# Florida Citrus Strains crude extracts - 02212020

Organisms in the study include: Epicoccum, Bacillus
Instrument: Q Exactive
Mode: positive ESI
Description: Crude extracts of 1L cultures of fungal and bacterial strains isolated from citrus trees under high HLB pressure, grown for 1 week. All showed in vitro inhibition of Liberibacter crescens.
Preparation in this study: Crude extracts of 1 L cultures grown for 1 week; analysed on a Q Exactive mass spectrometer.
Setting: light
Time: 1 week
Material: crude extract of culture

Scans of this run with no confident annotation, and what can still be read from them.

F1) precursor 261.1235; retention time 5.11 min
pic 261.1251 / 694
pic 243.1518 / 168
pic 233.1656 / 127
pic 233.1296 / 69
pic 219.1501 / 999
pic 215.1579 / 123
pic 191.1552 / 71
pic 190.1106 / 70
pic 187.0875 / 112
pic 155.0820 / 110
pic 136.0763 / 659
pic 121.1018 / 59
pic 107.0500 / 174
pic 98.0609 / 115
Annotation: Composition C14H17N2O3+; not identified further. A better scan would help confirm this.

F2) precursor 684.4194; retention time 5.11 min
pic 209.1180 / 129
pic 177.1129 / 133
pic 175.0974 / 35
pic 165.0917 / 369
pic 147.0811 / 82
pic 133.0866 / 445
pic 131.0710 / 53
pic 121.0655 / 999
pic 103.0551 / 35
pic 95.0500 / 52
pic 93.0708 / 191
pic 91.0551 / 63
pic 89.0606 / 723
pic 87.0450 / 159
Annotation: Tentatively OCCOCCOCCOCCOCCOCCOCCOCCOCCOCCOCCOCCOCCOc1ccccc1 (C32H58O14, [M+NH4]+). (p = 0.61).
Peaks:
  209.1180 = C12H17O3+
  177.1129 = C8H17O4+
  165.0917 = C10H13O2+
  147.0811 = C10H11O+
  133.0866 = C6H13O3+
  131.0710 = C6H11O3+
  121.0655 = C8H9O+
  95.0500 = C6H7O+
  93.0708 = C7H9+
  91.0551 = C7H7+
  89.0606 = C4H9O2+
  87.0450 = C4H7O2+
Possible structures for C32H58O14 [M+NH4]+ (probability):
  OCCOCCOCCOCCOCCOCCOCCOCCOCCOCCOCCOCCOCCOc1ccccc1 (0.61)
  none of these (0.39)

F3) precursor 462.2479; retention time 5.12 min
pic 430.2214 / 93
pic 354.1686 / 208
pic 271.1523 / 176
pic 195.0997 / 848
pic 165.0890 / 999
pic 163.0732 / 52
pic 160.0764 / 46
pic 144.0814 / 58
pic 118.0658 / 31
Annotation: Low-mass fragments fit 144.0814 C10H10N+. Tentative formulas, best first: C23H37NNaO7+ (score 0.24, explains 95%). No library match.

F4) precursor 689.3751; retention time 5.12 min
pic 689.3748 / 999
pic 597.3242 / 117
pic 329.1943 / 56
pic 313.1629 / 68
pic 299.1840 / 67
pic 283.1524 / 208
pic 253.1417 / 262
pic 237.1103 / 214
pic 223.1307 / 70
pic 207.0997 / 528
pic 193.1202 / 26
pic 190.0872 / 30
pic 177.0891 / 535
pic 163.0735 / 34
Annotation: Tentatively OCCOCCOCCOCCOCCOCCOCCOCCOCCOCCOCCOCCOCCOc1ccccc1 (C32H58O14, [M+Na]+). This ion alone may not settle the call. (p = 0.55).
Peaks:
  689.3748 = precursor
  329.1943 = C15H30NaO6+
  313.1629 = C14H26NaO6+
  299.1840 = C14H28NaO5+
  283.1524 = C13H24NaO5+
  253.1417 = C12H22NaO4+
  237.1103 = C11H18NaO4+
  207.0997 = C10H16NaO3+
  193.1202 = C10H18NaO2+
  177.0891 = C9H14NaO2+
  163.0735 = C8H12NaO2+

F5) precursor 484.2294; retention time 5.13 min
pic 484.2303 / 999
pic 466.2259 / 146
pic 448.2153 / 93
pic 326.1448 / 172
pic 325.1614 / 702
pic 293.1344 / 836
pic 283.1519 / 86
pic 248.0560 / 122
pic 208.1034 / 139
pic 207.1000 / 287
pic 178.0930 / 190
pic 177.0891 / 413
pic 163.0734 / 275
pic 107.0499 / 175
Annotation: Low-mass fragments fit 107.0499 C7H7O+. Formula: undetermined. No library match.

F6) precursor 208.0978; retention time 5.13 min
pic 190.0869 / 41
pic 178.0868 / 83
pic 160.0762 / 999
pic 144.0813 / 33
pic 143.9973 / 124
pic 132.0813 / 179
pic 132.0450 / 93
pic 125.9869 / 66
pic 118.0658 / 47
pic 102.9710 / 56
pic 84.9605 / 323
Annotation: Likely formula C11H13NO3 ([M+H]+, ion C11H14NO3+). (p = 0.72).
Peaks:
  190.0869 = C11H12NO2+ (H2O lost)
  178.0868 = C10H12NO2+ (CH2O lost)
  160.0762 = C10H10NO+ (CH4O2 lost)
  132.0813 = C9H10N+ (C2H4O3 lost)
  132.0450 = C8H6NO+ (C3H8O2 lost)
  118.0658 = C8H8N+ (C3H6O3 lost)

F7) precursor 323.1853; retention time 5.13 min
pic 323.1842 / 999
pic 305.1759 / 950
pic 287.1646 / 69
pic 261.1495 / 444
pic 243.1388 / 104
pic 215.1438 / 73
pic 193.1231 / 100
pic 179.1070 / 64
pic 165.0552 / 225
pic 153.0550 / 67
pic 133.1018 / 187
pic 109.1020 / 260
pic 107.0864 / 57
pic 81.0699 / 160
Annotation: Neutral losses: H2O to 305.1759. Tentative formulas, best first: C18H27O5+ (score 0.88, explains 88%). If right, neutral C18H26O5, [M+H]+. If C18H27O5+: main product ions: 305.1759 C18H25O4+, 287.1646 C18H23O3+, 261.1495 C16H21O3+, 243.1388 C16H19O2+, 215.1438 C15H19O+, 193.1231 C12H17O2+, 179.1070 C11H15O2+, 165.0552 C9H9O3+, 153.0550 C8H9O3+, 133.1018 C10H13+, 109.1020 C8H13+, 107.0864 C8H11+, 81.0699 C6H9+. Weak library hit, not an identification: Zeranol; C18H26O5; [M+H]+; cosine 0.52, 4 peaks.

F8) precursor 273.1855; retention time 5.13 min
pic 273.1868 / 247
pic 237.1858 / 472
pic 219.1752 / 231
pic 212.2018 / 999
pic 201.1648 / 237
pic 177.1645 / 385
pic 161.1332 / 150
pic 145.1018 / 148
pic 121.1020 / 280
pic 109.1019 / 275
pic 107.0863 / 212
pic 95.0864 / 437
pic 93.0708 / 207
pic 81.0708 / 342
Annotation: Best ion formula, uncertain: C18H25O2+. (p = 0.81).
Peaks:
  273.1868 = precursor
  219.1752 = C15H23O+ (C3H2O lost)
  201.1648 = C15H21+ (C3H4O2 lost)
  177.1645 = C13H21+ (C5H4O2 lost)
  161.1332 = C12H17+
  145.1018 = C11H13+
  121.1020 = C9H13+
  109.1019 = C8H13+
  107.0863 = C8H11+
  95.0864 = C7H11+
  93.0708 = C7H9+
  81.0708 = C6H9+

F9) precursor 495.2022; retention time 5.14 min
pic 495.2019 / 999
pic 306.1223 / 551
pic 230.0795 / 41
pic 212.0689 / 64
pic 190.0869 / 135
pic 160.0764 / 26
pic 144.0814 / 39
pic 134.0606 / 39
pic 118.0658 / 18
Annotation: Best ion formula, uncertain: C27H28N4NaO4+. (p = 0.67).
Peaks:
  495.2019 = precursor
  306.1223 = C16H17N3NaO2+
  230.0795 = C11H13NNaO3+
  212.0689 = C11H11NNaO2+
  190.0869 = C11H12NO2+
  160.0764 = C10H10NO+
  144.0814 = C10H10N+
  134.0606 = C8H8NO+

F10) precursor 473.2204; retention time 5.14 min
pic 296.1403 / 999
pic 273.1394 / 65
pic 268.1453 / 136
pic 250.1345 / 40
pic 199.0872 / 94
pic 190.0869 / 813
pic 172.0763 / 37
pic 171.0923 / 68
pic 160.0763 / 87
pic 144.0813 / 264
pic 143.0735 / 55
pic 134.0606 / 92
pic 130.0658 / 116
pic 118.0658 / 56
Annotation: Likely formula C27H28N4O4 ([M+H]+, ion C27H29N4O4+). (p = 0.85).
Peaks:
  296.1403 = C17H18N3O2+
  273.1394 = C19H17N2+
  268.1453 = C16H18N3O+
  199.0872 = C12H11N2O+
  190.0869 = C11H12NO2+
  171.0923 = C11H11N2+
  160.0763 = C10H10NO+
  144.0813 = C10H10N+
  134.0606 = C8H8NO+
  130.0658 = C9H8N+
  118.0658 = C8H8N+

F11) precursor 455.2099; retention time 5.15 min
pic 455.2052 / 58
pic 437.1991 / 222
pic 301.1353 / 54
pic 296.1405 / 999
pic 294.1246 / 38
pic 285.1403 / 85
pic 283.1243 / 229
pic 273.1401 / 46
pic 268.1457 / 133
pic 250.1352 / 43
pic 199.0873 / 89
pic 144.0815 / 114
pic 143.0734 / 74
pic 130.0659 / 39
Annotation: Likely formula C27H26N4O3 ([M+H]+, ion C27H27N4O3+). (p = 0.78).
Peaks:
  455.2052 = precursor
  437.1991 = C27H25N4O2+ (H2O lost)
  301.1353 = C20H17N2O+
  296.1405 = C17H18N3O2+
  285.1403 = C20H17N2+
  283.1243 = C20H15N2+
  273.1401 = C19H17N2+
  268.1457 = C16H18N3O+
  250.1352 = C16H16N3+
  199.0873 = C12H11N2O+
  144.0815 = C10H10N+

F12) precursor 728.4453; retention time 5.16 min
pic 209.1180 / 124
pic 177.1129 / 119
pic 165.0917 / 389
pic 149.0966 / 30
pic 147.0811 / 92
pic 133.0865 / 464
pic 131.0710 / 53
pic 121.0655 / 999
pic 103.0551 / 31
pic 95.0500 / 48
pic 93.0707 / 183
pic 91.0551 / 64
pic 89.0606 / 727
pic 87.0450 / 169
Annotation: Tentatively OCCOCCOCCOCCOCCOCCOCCOCCOCCOCCOCCOCCOCCOCCOc1ccccc1 (C34H62O15, [M+NH4]+). (p = 0.64).
Peaks:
  209.1180 = C12H17O3+
  177.1129 = C8H17O4+
  165.0917 = C10H13O2+
  147.0811 = C10H11O+
  133.0865 = C6H13O3+
  131.0710 = C6H11O3+
  121.0655 = C8H9O+
  95.0500 = C6H7O+
  93.0707 = C7H9+
  91.0551 = C7H7+
  89.0606 = C4H9O2+
  87.0450 = C4H7O2+
Possible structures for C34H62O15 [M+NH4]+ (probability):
  OCCOCCOCCOCCOCCOCCOCCOCCOCCOCCOCCOCCOCCOCCOc1ccccc1 (0.64)
  none of these (0.36)

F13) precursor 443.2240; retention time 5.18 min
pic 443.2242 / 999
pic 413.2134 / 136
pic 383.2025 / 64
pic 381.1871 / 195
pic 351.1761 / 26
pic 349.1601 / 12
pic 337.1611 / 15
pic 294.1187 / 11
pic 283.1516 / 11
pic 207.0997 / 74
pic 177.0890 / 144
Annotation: [M+Na]+ of C16H32N6O7; a weak lead is COCOCN(COC)c1nc(N(COC)COC)nc(N(COC)COC)n1 or something close to it. (p = 0.51).
Peaks:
  443.2242 = precursor
  413.2134 = C15H30N6NaO6+ (CH2O lost)
  383.2025 = C14H28N6NaO5+ (C2H4O2 lost)
  381.1871 = C14H26N6NaO5+ (C2H6O2 lost)
  351.1761 = C13H24N6NaO4+ (C3H8O3 lost)
  337.1611 = C12H22N6NaO4+
  294.1187 = C10H17N5NaO4+
Possible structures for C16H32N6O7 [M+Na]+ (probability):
  COCOCN(COC)c1nc(N(COC)COC)nc(N(COC)COC)n1 (0.27)
  COCN(COC)c1nc(N(COC)COC)nc(N(COC)COCCO)n1 (in silico) (0.12)
  none of these (0.61)

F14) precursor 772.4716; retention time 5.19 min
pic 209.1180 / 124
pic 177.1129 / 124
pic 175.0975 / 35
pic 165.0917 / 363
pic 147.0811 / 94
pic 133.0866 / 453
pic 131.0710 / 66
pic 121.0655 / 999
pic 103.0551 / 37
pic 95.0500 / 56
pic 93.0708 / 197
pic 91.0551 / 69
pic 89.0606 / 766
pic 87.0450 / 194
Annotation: Likely OCCOCCOCCOCCOCCOCCOCCOCCOCCOCCOCCOCCOCCOCCOCCOc1ccccc1 (C36H66O16, [M+NH4]+). (p = 0.72).
Peaks:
  209.1180 = C12H17O3+ from *CCOCCOCCOc1ccccc1
  177.1129 = C8H17O4+ from *CCOCCOCCOCCO
  165.0917 = C10H13O2+ from *CCOCCOc1ccccc1
  147.0811 = C10H11O+
  133.0866 = C6H13O3+ from *CCOCCOCCO
  131.0710 = C6H11O3+
  121.0655 = C8H9O+ from *CCOc1ccccc1
  95.0500 = C6H7O+ from *Oc1ccccc1
  93.0708 = C7H9+
  91.0551 = C7H7+
  89.0606 = C4H9O2+ from *CCOCCO
  87.0450 = C4H7O2+
Possible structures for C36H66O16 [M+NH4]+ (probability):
  OCCOCCOCCOCCOCCOCCOCCOCCOCCOCCOCCOCCOCCOCCOCCOc1ccccc1 (0.72)
  none of these (0.28)

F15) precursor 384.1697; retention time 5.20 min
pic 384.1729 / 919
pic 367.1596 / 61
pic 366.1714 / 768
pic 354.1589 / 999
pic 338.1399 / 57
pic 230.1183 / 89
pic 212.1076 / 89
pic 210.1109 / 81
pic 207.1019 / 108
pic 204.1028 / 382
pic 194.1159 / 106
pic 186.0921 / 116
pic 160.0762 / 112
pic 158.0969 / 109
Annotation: Neutral losses: CH2O to 354.1589. Low-mass fragments fit 158.0969 C11H12N+. Formula: undetermined. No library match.

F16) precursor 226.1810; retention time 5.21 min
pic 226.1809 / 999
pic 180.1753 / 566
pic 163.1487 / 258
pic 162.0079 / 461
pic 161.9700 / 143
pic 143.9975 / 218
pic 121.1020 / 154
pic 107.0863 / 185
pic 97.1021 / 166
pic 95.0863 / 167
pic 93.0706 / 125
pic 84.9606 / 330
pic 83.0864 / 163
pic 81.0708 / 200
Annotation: Best ion formula, uncertain: C13H24NO2+. (p = 0.80).
Peaks:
  226.1809 = precursor
  180.1753 = C12H22N+ (CH2O2 lost)
  163.1487 = C12H19+ (CH5NO2 lost)
  121.1020 = C9H13+
  107.0863 = C8H11+
  97.1021 = C7H13+
  95.0863 = C7H11+
  93.0706 = C7H9+
  83.0864 = C6H11+
  81.0708 = C6H9+

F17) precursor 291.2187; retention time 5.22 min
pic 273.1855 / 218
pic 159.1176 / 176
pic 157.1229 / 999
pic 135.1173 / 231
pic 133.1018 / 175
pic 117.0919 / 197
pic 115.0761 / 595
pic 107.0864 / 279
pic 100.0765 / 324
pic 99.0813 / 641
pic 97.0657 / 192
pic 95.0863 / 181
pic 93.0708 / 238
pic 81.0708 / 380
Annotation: Low-mass fragments fit 157.1229 C9H17O2+, 117.0919 C6H13O2+, 115.0761 C6H11O2+, 100.0765 C5H10NO+, 99.0813 C6H11O+, 81.0708 C6H9+. Formula: undetermined. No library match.

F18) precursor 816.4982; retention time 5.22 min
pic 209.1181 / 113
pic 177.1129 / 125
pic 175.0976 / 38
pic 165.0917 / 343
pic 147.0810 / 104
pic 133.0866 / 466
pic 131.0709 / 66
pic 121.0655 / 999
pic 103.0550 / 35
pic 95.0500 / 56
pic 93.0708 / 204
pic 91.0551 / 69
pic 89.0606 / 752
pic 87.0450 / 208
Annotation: Likely formula C38H70O17 ([M+NH4]+, ion C38H74NO17+). (p = 0.76).
Peaks:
  209.1181 = C12H17O3+
  177.1129 = C8H17O4+
  165.0917 = C10H13O2+
  147.0810 = C10H11O+
  133.0866 = C6H13O3+
  131.0709 = C6H11O3+
  121.0655 = C8H9O+
  95.0500 = C6H7O+
  93.0708 = C7H9+
  91.0551 = C7H7+
  89.0606 = C4H9O2+
  87.0450 = C4H7O2+
Possible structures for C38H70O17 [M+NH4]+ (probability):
  OCCOCCOCCOCCOCCOCCOCCOCCOCCOCCOCCOCCOCCOCCOCCOCCOc1ccccc1 (in silico) (0.21)
  none of these (0.79)

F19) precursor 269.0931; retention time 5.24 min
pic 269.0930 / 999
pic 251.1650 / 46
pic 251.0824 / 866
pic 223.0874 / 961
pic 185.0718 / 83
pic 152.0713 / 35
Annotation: Tentatively 4-oxo-4-(9H-pyrido[3,4-b]indol-1-yl)butanoic acid, O=C(O)CCC(=O)c1nccc2c1[nH]c1ccccc12 (C15H12N2O3, [M+H]+). (p = 0.54).
Peaks:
  269.0930 = precursor
  251.0824 = C15H11N2O2+ (H2O lost)
  223.0874 = C14H11N2O+ (CH2O2 lost)
  185.0718 = C11H9N2O+ (C4H4O2 lost)
Possible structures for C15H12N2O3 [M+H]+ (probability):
  4-oxo-4-(9H-pyrido[3,4-b]indol-1-yl)butanoic acid, O=C(O)CCC(=O)c1nccc2c1[nH]c1ccccc12 (0.54)
  none of these (0.46)

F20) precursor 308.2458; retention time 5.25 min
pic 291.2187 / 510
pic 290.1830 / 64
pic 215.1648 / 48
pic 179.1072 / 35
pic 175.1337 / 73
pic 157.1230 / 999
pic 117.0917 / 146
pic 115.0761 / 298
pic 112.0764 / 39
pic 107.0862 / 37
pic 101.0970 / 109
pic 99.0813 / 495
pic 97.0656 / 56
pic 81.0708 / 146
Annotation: Likely formula C15H30O5 ([M+NH4]+, ion C15H34NO5+). (p = 0.89).
Peaks:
  291.2187 = C15H31O5+ (NH3 lost)
  215.1648 = C12H23O3+ (C3H11NO2 lost)
  175.1337 = C9H19O3+
  157.1230 = C9H17O2+
  117.0917 = C6H13O2+
  115.0761 = C6H11O2+
  101.0970 = C6H13O+
  99.0813 = C6H11O+
  97.0656 = C6H9O+
  81.0708 = C6H9+

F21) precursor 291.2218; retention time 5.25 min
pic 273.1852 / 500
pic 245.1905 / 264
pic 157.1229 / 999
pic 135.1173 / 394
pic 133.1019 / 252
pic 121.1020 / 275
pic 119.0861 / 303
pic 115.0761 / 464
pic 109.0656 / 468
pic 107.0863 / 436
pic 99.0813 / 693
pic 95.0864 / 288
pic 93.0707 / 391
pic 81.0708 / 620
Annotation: Low-mass fragments fit 99.0813 C6H11O+, 81.0708 C6H9+. Formula: undetermined. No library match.

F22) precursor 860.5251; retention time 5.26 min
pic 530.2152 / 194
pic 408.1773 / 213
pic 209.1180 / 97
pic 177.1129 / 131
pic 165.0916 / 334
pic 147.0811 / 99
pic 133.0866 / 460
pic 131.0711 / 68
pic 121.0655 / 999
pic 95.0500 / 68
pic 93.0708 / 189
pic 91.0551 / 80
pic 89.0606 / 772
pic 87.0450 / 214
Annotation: Low-mass fragments fit 133.0866 C6H13O3+, 131.0711 C6H11O3+, 121.0655 C8H9O+, 95.0500 C6H7O+, 93.0708 C7H9+, 91.0551 C7H7+, 89.0606 C4H9O2+, 87.0450 C4H7O2+. Often a marker: 133.0866 (polyethylene glycol unit), 89.0606 (polyethylene glycol unit); isomers are possible. Formula: undetermined. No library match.

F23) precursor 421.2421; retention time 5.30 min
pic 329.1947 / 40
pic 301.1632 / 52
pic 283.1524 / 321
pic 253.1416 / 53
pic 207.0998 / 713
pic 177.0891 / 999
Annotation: Likely COCOCN(COC)c1nc(N(COC)COC)nc(N(COC)COC)n1 (C16H32N6O7, [M+H]+). (p = 0.76).
Peaks:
  301.1632 = C11H21N6O4+
  283.1524 = C10H23N2O7+
  253.1416 = C9H21N2O6+
  207.0998 = C8H11N6O+
  177.0891 = C7H9N6+
Possible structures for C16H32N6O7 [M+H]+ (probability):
  COCOCN(COC)c1nc(N(COC)COC)nc(N(COC)COC)n1 (0.76)
  none of these (0.24)

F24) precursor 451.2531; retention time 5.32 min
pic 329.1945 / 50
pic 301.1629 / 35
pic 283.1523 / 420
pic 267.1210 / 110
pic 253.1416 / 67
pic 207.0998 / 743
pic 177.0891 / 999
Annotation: Formula: undetermined. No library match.

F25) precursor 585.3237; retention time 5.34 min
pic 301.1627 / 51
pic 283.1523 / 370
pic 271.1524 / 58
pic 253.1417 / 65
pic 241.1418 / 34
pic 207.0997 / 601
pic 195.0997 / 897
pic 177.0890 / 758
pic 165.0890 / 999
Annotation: Formula: undetermined. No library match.

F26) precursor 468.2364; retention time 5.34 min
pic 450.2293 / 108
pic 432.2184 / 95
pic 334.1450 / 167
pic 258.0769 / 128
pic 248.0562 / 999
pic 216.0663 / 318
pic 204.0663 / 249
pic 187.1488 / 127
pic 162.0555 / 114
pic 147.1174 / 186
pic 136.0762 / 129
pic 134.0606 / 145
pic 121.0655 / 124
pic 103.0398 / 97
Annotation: Tentative formulas, best first: C20H39NO9P+ (score 0.56, explains 90%); C22H34N3O8+ (score 0.32, explains 87%). If right, neutral C20H38NO9P, [M+H]+. If C20H39NO9P+: peaks explained: 450.2293 C20H37NO8P+, 432.2184 C20H35NO7P+, 248.0562 C12H10NO5+, 216.0663 C12H10NO3+, 204.0663 C11H10NO3+, 187.1488 C14H19+, 162.0555 C9H8NO2+, 147.1174 C11H15+, 136.0762 C8H10NO+, 134.0606 C8H8NO+, 121.0655 C8H9O+, 103.0398 C4H7O3+. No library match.

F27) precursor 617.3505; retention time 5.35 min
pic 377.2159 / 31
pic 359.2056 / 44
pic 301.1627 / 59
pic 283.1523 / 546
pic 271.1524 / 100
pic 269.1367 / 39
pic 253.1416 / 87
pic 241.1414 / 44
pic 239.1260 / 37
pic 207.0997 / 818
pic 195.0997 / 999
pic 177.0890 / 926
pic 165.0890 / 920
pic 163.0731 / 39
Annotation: Best ion formula, uncertain: C23H45N12O8+. (p = 0.60).
Peaks:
  359.2056 = C14H27N6O5+
  195.0997 = C7H11N6O+
  177.0890 = C7H9N6+
  165.0890 = C6H9N6+
Possible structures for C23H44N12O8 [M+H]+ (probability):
  COCN(COC)c1nc(NCNc2nc(N(COC)COC)nc(N(COC)COC)n2)nc(N(COC)COC)n1 (0.21)
  none of these (0.79)

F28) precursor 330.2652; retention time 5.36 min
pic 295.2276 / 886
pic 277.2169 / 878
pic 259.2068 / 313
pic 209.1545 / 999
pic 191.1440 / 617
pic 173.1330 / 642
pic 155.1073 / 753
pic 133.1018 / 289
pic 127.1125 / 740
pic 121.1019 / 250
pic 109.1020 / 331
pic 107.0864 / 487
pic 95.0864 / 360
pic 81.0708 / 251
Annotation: Likely formula C18H32O4 ([M+NH4]+, ion C18H36NO4+). (p = 0.78).
Peaks:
  295.2276 = C18H31O3+ (H2O + NH3 lost)
  277.2169 = C18H29O2+ (2 H2O + NH3 lost)
  259.2068 = C18H27O+ (H9NO3 lost)
  173.1330 = C13H17+
  155.1073 = C9H15O2+
  133.1018 = C10H13+
  127.1125 = C8H15O+
  121.1019 = C9H13+
  109.1020 = C8H13+
  107.0864 = C8H11+
  95.0864 = C7H11+
  81.0708 = C6H9+

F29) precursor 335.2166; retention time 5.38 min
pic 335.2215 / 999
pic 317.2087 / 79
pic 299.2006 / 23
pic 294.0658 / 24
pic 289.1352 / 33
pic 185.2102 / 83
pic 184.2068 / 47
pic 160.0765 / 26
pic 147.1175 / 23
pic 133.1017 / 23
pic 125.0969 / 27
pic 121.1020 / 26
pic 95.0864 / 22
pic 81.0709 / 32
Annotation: Low-mass fragments fit 147.1175 C11H15+, 133.1017 C10H13+, 125.0969 C8H13O+, 121.1020 C9H13+, 95.0864 C7H11+, 81.0709 C6H9+. Formula: undetermined. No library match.
